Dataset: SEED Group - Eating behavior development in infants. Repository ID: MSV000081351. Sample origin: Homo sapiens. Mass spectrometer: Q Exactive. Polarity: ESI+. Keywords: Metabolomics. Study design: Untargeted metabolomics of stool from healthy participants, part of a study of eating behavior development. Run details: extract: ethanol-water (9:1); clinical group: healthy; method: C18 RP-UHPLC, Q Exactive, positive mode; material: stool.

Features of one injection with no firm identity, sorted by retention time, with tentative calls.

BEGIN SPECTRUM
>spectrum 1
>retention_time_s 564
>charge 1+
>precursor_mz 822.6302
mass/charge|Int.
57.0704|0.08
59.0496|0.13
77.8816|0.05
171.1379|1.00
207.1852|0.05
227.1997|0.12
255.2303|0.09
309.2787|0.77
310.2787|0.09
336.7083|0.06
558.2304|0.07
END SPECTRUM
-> Ion formula probably C44H88NO12+. (p = 0.66)

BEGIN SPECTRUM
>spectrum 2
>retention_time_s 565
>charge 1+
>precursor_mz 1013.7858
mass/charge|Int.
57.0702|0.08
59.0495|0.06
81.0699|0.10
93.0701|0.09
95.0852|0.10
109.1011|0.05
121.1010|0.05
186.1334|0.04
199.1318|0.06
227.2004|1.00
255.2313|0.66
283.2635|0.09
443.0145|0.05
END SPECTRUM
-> Fragments with one fitting formula: 95.0852 C7H11+, 93.0701 C7H9+, 81.0699 C6H9+.

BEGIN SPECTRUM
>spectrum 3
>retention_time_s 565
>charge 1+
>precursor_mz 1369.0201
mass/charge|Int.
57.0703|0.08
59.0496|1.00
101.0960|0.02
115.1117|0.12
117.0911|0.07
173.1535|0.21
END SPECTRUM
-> Fragments with one fitting formula: 115.1117 C7H15O+, 59.0496 C3H7O+, 57.0703 C4H9+.

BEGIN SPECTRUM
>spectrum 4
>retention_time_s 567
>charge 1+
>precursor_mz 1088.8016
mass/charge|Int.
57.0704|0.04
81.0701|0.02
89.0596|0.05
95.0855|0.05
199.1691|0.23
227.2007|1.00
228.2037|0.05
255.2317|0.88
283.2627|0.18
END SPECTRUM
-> Ion formula probably C56H114NO18+. (p = 0.58).
Possible structures for C56H110O18 [M+NH4]+ (probability): 0.18 CCCCCCCCCCCCCC(=O)OCCOCCOCCOCCOCCOCCOCCOCCOCCOCCOCCOCCOCCOCCOCCOC(=O)CCCCCCCCCCC (in silico); 0.82 other

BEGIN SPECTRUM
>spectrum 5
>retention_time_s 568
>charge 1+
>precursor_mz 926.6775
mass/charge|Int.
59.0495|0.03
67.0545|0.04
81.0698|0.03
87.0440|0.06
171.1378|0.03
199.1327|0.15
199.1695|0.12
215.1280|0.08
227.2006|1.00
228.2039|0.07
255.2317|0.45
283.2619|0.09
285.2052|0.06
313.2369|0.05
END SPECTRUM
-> Ion formula probably C48H96NO15+. (p = 0.51)

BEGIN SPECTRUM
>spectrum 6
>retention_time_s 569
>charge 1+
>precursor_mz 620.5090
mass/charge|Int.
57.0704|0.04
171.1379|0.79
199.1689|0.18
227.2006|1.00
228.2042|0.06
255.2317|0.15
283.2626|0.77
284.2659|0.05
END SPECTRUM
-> [M+NH4]+ of C34H66O8; a weak lead is CCCCCCCCCCCCCCCC(=O)OCCOCCOCCOCCOCCOC(=O)CCCCCCC or something close to it. Likely class: Fatty Acyls. (p = 0.52).
Possible structures for C34H66O8 [M+NH4]+ (probability): 0.30 CCCCCCCCCCCC(=O)OCCOCCOCCOCCOCCOC(=O)CCCCCCCCCCC; 0.30 CCCCCCCCCCCCCCCC(=O)OCCOCCOCCOCCOCCOC(=O)CCCCCCC; 0.04 CCCCCCCCCCCCCCCC(=O)OCCOCCOCCOCCOCCOC(=O)C(CC)CCCC; 0.36 other

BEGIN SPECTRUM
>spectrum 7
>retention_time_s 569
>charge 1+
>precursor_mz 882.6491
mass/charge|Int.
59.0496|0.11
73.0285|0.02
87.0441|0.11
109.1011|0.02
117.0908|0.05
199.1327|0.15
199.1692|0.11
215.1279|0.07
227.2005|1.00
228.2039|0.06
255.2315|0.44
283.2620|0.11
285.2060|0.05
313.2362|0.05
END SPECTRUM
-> Fragments with one fitting formula: 87.0441 C4H7O2+, 59.0496 C3H7O+.

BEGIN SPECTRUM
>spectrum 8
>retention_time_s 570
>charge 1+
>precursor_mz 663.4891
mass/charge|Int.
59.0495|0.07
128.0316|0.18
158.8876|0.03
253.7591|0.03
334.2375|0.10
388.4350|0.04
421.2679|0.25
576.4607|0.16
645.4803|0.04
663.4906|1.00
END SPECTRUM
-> [M+Na]+ of C36H68N2O7; a weak lead is Topostin D (D640), CCCCCCCCCCCCCC(CC(=O)NCC(=O)NC(CO)C(=O)O)OC(=O)CCCCCCCCCCCC(C)C or something close to it. (p = 0.52).
Possible structures for C36H68N2O7 [M+Na]+ (probability): 0.30 CC(C)CCCCCCCCCCCC(=O)OC(CCCCCCCCCCC(C)C)CC(=O)NCC(=O)NC(CO)C(=O)O; 0.11 Topostin D (D640), CCCCCCCCCCCCCC(CC(=O)NCC(=O)NC(CO)C(=O)O)OC(=O)CCCCCCCCCCCC(C)C; 0.04 NAGlySer 15:0/16:0, CCCCCCCCCCCCCCC(=O)OC(CCCCCCCC)CCCCCCC(=O)NCC(=O)NC(CO)C(=O)O; 0.03 CC(C)CCCCCCCCCCCC(CC(=O)NCC(=O)NC(CO)C(=O)O)OC(=O)CCCCCCCCCCC(C)C (in silico); 0.52 other
